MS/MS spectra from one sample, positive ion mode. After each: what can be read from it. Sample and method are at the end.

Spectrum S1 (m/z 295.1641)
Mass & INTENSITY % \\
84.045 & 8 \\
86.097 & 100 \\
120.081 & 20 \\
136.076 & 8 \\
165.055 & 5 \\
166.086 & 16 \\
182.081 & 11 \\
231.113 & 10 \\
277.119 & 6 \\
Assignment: [M+H]+ of C15H22N2O4; a weak lead is H-Leu-Tyr-OH, CC(C)CC(N)C(=O)NC(Cc1ccc(O)cc1)C(=O)O or something close to it. Elutes at 79 s.
Chance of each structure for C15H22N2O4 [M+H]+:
  H-Leu-Tyr-OH, CC(C)CC(N)C(=O)NC(Cc1ccc(O)cc1)C(=O)O: 0.56
  Ile-Tyr, CCC(C)C(N)C(=O)NC(Cc1ccc(O)cc1)C(=O)O: 0.11
  none of these: 0.33

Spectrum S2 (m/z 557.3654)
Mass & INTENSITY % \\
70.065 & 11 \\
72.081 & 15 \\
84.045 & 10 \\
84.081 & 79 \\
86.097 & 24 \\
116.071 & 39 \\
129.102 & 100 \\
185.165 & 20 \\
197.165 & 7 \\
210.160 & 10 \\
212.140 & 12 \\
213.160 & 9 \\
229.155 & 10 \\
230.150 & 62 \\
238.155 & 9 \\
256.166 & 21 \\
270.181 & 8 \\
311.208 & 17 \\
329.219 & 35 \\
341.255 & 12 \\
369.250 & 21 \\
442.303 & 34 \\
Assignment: [M+H]+ of C26H48N6O7; a weak lead is CCC(C)C(NC(=O)C(NC(=O)C(CCCCN)NC(=O)C(N)C(C)O)C(C)C)C(=O)N1CCCC1C(=O)O or something close to it. Elutes at 80 s.
Chance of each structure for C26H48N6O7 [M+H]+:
  CCC(C)C(NC(=O)C(NC(=O)C(CCCCN)NC(=O)C(N)C(C)O)C(C)C)C(=O)N1CCCC1C(=O)O: 0.14
  none of these: 0.86

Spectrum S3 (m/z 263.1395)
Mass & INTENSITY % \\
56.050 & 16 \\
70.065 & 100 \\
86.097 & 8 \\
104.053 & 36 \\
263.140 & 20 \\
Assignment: Best ion formula, uncertain: C14H19N2O3+. Possibly formed in the source. Elutes at 80 s.

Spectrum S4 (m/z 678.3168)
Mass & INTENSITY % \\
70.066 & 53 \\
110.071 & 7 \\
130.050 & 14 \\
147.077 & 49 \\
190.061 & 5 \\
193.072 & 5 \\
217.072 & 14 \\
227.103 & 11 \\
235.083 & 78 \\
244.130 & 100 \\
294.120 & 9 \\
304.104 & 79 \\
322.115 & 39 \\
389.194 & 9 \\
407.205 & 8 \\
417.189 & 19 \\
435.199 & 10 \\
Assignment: Best ion formula, uncertain: C29H44N9O10+. Elutes at 80 s.

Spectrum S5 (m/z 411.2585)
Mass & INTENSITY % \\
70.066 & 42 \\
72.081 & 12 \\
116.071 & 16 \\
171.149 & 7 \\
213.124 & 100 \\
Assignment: [M+H]+ of C20H34N4O5; probably CC(C)C(N)C(=O)NC(C(=O)N1CCCC1C(=O)N1CCCC1C(=O)O)C(C)C or a near isomer. Elutes at 82 s.
Chance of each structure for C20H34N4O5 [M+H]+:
  CC(C)C(N)C(=O)NC(C(=O)N1CCCC1C(=O)N1CCCC1C(=O)O)C(C)C: 0.76
  none of these: 0.24

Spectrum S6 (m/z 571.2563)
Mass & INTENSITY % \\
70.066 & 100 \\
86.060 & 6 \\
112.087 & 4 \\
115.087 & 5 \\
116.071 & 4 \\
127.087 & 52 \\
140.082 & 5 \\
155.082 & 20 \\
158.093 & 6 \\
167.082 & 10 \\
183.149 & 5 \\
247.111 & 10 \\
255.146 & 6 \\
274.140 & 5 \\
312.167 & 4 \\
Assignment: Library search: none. Formula: undetermined. Low-mass fragments fit 158.093 C6H12N3O2+, 115.087 C5H11N2O+, 86.060 C4H8NO+, 70.066 C4H8N+. Elutes at 83 s.

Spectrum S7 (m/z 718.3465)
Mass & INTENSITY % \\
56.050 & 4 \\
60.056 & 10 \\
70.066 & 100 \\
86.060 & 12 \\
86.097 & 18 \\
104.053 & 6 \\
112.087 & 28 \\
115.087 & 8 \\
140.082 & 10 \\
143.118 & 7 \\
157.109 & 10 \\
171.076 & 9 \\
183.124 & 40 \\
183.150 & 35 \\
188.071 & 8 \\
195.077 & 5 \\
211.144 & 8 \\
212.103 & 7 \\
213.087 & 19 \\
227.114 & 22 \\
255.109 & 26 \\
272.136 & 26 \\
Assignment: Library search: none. Tentative formulas, best first: C39H52N5O4S2+ 0.20. Low-mass fragments fit 171.076 C7H11N2O3+, 143.118 C7H15N2O+, 140.082 C6H10N3O+, 115.087 C5H11N2O+, 86.097 C5H12N+, 86.060 C4H8NO+, 70.066 C4H8N+. Elutes at 86 s.

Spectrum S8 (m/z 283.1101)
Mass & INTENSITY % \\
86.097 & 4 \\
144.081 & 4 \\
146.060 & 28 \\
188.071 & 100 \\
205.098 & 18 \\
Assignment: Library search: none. Tentative formulas, best first: C13H19N2O3S+ 0.15. Elutes at 86 s.

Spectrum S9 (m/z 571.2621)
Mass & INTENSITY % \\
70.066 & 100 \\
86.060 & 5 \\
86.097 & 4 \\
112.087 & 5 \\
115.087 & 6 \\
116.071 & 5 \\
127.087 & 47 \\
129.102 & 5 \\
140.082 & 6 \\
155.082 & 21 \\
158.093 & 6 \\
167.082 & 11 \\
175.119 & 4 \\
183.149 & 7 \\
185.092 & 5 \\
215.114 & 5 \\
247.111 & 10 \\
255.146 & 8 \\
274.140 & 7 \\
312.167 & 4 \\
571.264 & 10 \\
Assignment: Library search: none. Tentative formulas, best first: C25H39N4O11+ 0.09. Low-mass fragments fit 158.093 C6H12N3O2+, 140.082 C6H10N3O+, 127.087 C6H11N2O+, 115.087 C5H11N2O+, 70.066 C4H8N+. Elutes at 87 s.

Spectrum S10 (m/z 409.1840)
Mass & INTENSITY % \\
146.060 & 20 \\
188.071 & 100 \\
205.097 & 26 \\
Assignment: Best ion formula, uncertain: C19H30NaO8+. The call may need more than this one scan. Some main peaks are unassigned, so the spectrum may be mixed. Elutes at 88 s.

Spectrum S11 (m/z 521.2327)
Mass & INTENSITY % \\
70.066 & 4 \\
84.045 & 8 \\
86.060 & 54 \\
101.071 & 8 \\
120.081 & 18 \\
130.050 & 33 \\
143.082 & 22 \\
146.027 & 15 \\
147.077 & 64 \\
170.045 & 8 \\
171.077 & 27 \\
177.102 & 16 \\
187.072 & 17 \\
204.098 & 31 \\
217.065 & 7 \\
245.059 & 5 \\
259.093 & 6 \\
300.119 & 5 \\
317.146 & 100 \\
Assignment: Ion C23H33N6O8+, likely [M+H]+ of C23H32N6O8; structure open. Elutes at 90 s.
Chance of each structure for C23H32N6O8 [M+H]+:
  NCC(=O)NC(Cc1ccccc1)C(=O)N1CC(O)CC1C(=O)NCC(=O)NC(CCC(N)=O)C(=O)O (in silico): 0.21
  none of these: 0.79

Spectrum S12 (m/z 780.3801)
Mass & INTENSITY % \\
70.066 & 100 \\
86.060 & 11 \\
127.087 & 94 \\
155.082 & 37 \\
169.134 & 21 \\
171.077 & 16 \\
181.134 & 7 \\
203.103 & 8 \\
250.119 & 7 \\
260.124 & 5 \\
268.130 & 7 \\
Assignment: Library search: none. Formula: undetermined. Low-mass fragments fit 171.077 C7H11N2O3+, 155.082 C7H11N2O2+, 127.087 C6H11N2O+, 86.060 C4H8NO+, 70.066 C4H8N+. Elutes at 91 s.

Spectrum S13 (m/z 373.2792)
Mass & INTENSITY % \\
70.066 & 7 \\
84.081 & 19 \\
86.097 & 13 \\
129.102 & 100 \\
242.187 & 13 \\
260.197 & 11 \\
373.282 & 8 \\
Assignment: [M+H]+ of C18H36N4O4; a weak lead is Lys-Ile-Leu, CCC(C)C(NC(=O)C(N)CCCCN)C(=O)NC(CC(C)C)C(=O)O or something close to it. Elutes at 92 s.

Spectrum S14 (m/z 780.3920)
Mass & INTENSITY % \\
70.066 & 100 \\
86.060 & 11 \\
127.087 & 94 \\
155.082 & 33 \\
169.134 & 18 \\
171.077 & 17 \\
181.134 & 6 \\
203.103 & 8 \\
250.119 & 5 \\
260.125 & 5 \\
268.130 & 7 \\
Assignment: Best ion formula, uncertain: C34H54N9O12+. Elutes at 93 s.

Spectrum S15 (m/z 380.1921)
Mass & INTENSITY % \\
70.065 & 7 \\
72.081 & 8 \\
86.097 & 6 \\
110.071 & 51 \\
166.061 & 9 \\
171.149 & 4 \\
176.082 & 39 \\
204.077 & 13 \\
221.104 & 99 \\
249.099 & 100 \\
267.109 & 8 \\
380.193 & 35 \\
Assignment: Ion C17H26N5O5+, likely [M+H]+ of C17H25N5O5; structure open. Elutes at 98 s.

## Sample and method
Sample origin: Bacteroides thetaiotaomicron
MS platform: Q Exactive
Preparation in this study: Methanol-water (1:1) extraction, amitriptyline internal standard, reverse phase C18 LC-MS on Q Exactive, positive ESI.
Sample: setting: anaerobic; material: culture supernatant; time: 6 h; strain: VPI-5482; extract: methanol-water (1:1); dose: 100 uL; medium: diluted BHI; method: C18 reverse phase, positive ESI, Q Exactive; treatment: phloretin
Project: Bacteroides thetaiotaomicron
Keywords: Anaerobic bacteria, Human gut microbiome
